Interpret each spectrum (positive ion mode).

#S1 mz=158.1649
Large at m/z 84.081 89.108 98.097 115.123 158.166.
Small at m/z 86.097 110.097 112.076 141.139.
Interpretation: C8H20N3+; most likely C8H19N3 as [M+H]+. No structure assigned. Retention time: 35 s.
Peak formulas, by exact mass: 84.081 = C5H10N+; 86.097 = C5H12N+; 89.108 = C4H13N2+; 98.097 = C6H12N+; 115.123 = C6H15N2+; 141.139 = C8H17N2+; 158.166 = precursor

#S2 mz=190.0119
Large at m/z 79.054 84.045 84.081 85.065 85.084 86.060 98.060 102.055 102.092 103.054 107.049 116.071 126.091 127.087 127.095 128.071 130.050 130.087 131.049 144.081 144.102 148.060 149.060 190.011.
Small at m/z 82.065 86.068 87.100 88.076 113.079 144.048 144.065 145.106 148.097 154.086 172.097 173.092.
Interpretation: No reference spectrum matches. No formula scored well. Retention time: 35 s.

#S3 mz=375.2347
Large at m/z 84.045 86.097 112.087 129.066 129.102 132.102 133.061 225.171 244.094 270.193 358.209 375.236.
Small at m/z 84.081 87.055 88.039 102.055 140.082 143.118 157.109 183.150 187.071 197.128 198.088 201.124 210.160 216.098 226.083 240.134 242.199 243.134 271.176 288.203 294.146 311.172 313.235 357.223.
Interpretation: Ion formula probably C15H31N6O5+. Retention time: 62 s.
Peak formulas, by exact mass: 84.045 = C4H6NO+; 84.081 = C5H10N+; 86.097 = C5H12N+; 87.055 = C3H7N2O+; 88.039 = C3H6NO2+; 102.055 = C4H8NO2+; 112.087 = C5H10N3+; 129.066 = C5H9N2O2+; 129.102 = C6H13N2O+; 132.102 = C6H14NO2+; 133.061 = C4H9N2O3+; 140.082 = C6H10N3O+; 143.118 = C7H15N2O+; 157.109 = C6H13N4O+; 183.150 = C10H19N2O+; 187.071 = C7H11N2O4+; 197.128 = C10H17N2O2+; 198.088 = C8H12N3O3+; 201.124 = C9H17N2O3+; 210.160 = C11H20N3O+; 216.098 = C8H14N3O4+; 225.171 = C11H21N4O+; 226.083 = C11H14O5+•; 240.134 = C11H18N3O3+; 242.199 = C11H24N5O+; 243.134 = C11H19N2O4+; 244.094 = C9H14N3O5+; 270.193 = C12H24N5O2+; 271.176 = C12H23N4O3+; 288.203 = C12H26N5O3+; 311.172 = C14H23N4O4+; 313.235 = C14H29N6O2+; 358.209 = C15H28N5O5+; 375.236 = precursor

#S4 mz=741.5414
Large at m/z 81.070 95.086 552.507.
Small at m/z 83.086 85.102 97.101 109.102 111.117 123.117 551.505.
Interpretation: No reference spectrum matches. No formula scored well. Low-mass fragments fit 123.117 C9H15+, 109.102 C8H13+, 97.101 C7H13+, 95.086 C7H11+, 85.102 C6H13+, 83.086 C6H11+, 81.070 C6H9+. Retention time: 314 s.

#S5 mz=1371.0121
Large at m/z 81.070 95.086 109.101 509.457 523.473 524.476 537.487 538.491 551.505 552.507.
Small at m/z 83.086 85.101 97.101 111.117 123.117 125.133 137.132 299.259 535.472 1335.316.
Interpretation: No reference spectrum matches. No formula scored well. Low-mass fragments fit 123.117 C9H15+, 111.117 C8H15+, 109.101 C8H13+, 97.101 C7H13+, 95.086 C7H11+, 83.086 C6H11+, 81.070 C6H9+. Retention time: 332 s.

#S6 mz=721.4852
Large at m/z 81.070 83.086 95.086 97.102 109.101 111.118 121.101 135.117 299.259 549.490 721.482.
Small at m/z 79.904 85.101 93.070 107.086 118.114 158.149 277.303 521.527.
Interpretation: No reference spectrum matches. Tentative formulas, best first: C36H69N2O12+ (82% of fragment height). Low-mass fragments fit 135.117 C10H15+, 121.101 C9H13+, 111.118 C8H15+, 109.101 C8H13+, 107.086 C8H11+, 97.102 C7H13+, 95.086 C7H11+, 93.070 C7H9+, 85.101 C6H13+, 83.086 C6H11+, 81.070 C6H9+. Retention time: 382 s.

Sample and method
Organism or sample type: Bacillus subtilis
Mass spectrometer: Q Exactive
Study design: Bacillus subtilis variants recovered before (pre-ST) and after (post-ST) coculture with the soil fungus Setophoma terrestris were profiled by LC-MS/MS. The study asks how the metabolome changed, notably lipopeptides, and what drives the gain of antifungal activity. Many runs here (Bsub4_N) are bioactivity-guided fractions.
Title: Bacillus-Fungus interaction IV
